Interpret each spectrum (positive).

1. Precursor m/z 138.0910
77.0394   10 C6H5+ loss of C2H7NO; 79.0525   3; 80.0517   11; 83.0609   2; 93.0492   6; 94.0649   8 C6H8N+ loss of C2H4O; 95.0729   15; 96.0806   9 C6H10N+ loss of C2H2O; 97.0632   6; 105.0695   7; 106.0671   4; 110.0965   8 C7H12N+ loss of CO; 120.0784   8; 121.0882   82 C8H11N+•; 122.0582   5; 138.0908   100 precursor
Interpretation: Ion C8H12NO+, likely [M+H]+ of C8H11NO; structure open. Confidence 0.72. Observed at 147.2 min.
Chance of each structure: 2,4,6-Trimethylpyridine 1-oxide, Cc1cc(C)[n+]([O-])c(C)c1 as [M+H]+ (25%); 1-hydroxy-2,4,5-trimethylpyridin-1-ium, Cc1cc(C)[n+](O)cc1C as [M]+ (13%); 1-hydroxy-2,3,6-trimethylpyridin-1-ium, Cc1ccc(C)[n+](O)c1C as [M]+ (9%); 1-hydroxy-2,3,4-trimethylpyridin-1-ium, Cc1cc[n+](O)c(C)c1C as [M]+ (7%); 2,3,5-trimethyl-1-oxidopyridin-1-ium, Cc1cc(C)c(C)[n+]([O-])c1 as [M+H]+ (4%); not listed (42%)

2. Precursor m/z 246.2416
57.0707   19 C4H9+; 70.0631   7; 106.0846   18; 114.0592   28; 124.0856   8; 189.1119   21; 202.2146   15; 228.2307   94 C14H30NO+ loss of H2O; 246.2409   100 precursor
Interpretation: Ion C14H32NO2+, likely [M+H]+ of C14H31NO2; structure open. This scan alone may not settle the call. Confidence 0.82. Observed at 146.6 min.
Chance of each structure: 2-[decyl(2-hydroxyethyl)amino]ethanol, CCCCCCCCCCN(CCO)CCO as [M+H]+ (34%); Myristic acid, CCCCCCCCCCCCCC(=O)O as [M+NH4]+ (3%); not listed (63%)

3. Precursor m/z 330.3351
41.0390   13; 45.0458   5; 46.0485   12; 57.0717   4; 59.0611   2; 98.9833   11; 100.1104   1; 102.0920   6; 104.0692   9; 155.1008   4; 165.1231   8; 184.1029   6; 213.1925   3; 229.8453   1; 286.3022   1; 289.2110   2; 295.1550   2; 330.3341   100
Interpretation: Ion formula probably C20H44NO2+. Observed at 146.3 min.

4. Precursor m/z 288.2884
43.0540   16 C3H7+; 44.0474   2; 57.0704   38 C4H9+; 85.1008   25 C6H13+; 88.0747   13 C4H10NO+; 98.0974   16; 99.0798   3 C6H11O+; 106.0844   19; 109.0752   9; 116.0718   20; 116.1217   1; 158.0571   4; 227.1988   10; 270.2221   18; 270.2778   6 C17H36NO+ loss of H2O; 288.2893   100 precursor
Interpretation: Ion formula C17H38NO2+; adduct and structure open. Confidence 0.96. Observed at 147.0 min.
Chance of each structure for C17H34O2 [M+NH4]+: Methyl hexadecanoate, CCCCCCCCCCCCCCCC(=O)OC (30%); FA 17:0, CCCCCCCCCCCCCCCCC(=O)O (7%); not listed (63%)

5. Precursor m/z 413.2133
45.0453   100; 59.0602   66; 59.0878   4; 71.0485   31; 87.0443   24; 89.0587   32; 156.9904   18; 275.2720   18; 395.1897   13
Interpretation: Low-mass fragments fit 89.0587 C4H9O2+, 87.0443 C4H7O2+, 59.0602 C2H7N2+. Candidate ion formulas, none certain: C17H37N2O5S2+ (score 0.13, explains 76%). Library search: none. Observed at 147.1 min.

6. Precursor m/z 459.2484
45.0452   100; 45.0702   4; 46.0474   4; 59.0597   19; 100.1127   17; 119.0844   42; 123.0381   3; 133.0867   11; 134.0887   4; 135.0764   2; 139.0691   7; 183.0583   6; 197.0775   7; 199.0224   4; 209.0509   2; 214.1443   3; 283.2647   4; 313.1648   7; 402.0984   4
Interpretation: Low-mass fragments fit 119.0844 C9H11+, 100.1127 C6H14N+, 59.0597 C2H7N2+. No confident formula. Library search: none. Observed at 147.9 min.

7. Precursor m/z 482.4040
45.0322   15; 45.0447   7; 59.0601   18; 89.0601   100; 98.0686   9; 111.1170   24 C8H15+; 127.0747   11 C7H11O2+; 133.0873   62; 151.0899   5; 163.1085   4; 163.9684   10; 177.1119   21; 209.1947   14; 231.1399   10; 283.1755   65 C12H27O7+; 284.1860   2; 381.1304   3; 389.2314   5; 443.0107   3; 466.3672   2; 482.4085   6 precursor
Interpretation: Ion formula probably C25H56NO7+. The call may need more than this one scan. Confidence 0.53. Observed at 147.1 min.
Chance of each structure for C25H52O7 [M+NH4]+: CCCCCCCCCCCCCOCCOCCOCCOCCOCCOCCO (11%); not listed (89%)

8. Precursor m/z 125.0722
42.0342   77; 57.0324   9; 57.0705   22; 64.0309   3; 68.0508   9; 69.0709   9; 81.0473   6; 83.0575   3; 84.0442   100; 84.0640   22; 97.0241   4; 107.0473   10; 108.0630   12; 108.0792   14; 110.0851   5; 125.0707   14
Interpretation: Low-mass fragments fit 84.0442 C4H6NO+, 57.0705 C4H9+, 42.0342 C2H4N+. No confident formula. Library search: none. Observed at 147.4 min.

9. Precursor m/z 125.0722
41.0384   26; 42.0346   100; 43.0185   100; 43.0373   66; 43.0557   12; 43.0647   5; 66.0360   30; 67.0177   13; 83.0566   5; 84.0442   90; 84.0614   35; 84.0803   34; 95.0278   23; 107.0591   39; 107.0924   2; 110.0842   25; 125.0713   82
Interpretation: Low-mass fragments fit 84.0442 C4H6NO+, 43.0185 C2H3O+, 42.0346 C2H4N+, 41.0384 C3H5+. No confident formula. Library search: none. Observed at 147.8 min.

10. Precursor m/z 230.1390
42.0343   3 C2H4N+; 82.0646   22 C5H8N+; 83.0609   5 C4H7N2+; 97.0722   1; 107.0613   8; 120.0791   5; 124.0859   41 C6H10N3+; 136.0758   3; 146.0712   2 C8H8N3+ loss of C4H8N2; 147.1078   6; 148.0882   16; 172.0843   6; 188.0822   5; 189.1122   12 C10H13N4+ loss of C2H3N; 202.2112   3; 212.2315   2; 213.1078   4; 230.1399   100 precursor
Interpretation: Ion formula probably C12H16N5+. The call may need more than this one scan. Confidence 0.79. Observed at 146.3 min.

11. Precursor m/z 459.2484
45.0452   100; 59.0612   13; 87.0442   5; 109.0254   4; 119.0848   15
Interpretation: Low-mass fragments fit 119.0848 C9H11+, 87.0442 C4H7O2+, 59.0612 C2H7N2+. No confident formula. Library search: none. Observed at 147.3 min.

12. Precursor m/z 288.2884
55.0536   3 C4H7+; 57.0699   8 C4H9+; 64.9960   8; 70.0570   1; 71.0858   7 C5H11+; 74.1069   1; 83.0506   9; 83.0876   6; 88.0760   23 C4H10NO+; 88.1165   1; 106.0862   24 C4H12NO2+; 113.0746   7; 130.0835   1; 136.1170   2; 189.0883   2; 246.1311   4; 288.2881   100 precursor
Interpretation: Ion formula C17H38NO2+; adduct and structure open. Confidence 0.98. Observed at 147.6 min.
Chance of each structure for C17H34O2 [M+NH4]+: Methyl hexadecanoate, CCCCCCCCCCCCCCCC(=O)OC (29%); FA 17:0, CCCCCCCCCCCCCCCCC(=O)O (14%); not listed (57%)

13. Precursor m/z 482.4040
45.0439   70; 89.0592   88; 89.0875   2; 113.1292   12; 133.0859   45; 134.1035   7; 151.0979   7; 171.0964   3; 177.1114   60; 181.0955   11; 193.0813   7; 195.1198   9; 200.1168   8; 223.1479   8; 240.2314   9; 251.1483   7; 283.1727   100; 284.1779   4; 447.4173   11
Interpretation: Low-mass fragments fit 133.0859 C6H13O3+, 89.0592 C4H9O2+. No confident formula. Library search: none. Observed at 146.1 min.

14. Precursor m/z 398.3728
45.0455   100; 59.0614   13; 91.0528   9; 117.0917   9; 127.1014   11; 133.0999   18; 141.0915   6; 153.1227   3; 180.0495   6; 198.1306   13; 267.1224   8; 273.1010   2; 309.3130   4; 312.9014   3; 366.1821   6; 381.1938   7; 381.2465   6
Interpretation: Low-mass fragments fit 141.0915 C8H13O2+, 117.0917 C6H13O2+. No confident formula. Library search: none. Observed at 146.6 min.

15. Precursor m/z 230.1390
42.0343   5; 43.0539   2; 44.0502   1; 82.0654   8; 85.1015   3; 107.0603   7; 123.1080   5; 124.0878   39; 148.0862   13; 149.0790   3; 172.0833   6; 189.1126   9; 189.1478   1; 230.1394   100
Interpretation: Ion formula C12H16N5+; adduct and structure open. Observed at 147.4 min.

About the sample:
Organism or sample type: Homo sapiens
MS platform: 6545 Q-TOF LC/MS
Data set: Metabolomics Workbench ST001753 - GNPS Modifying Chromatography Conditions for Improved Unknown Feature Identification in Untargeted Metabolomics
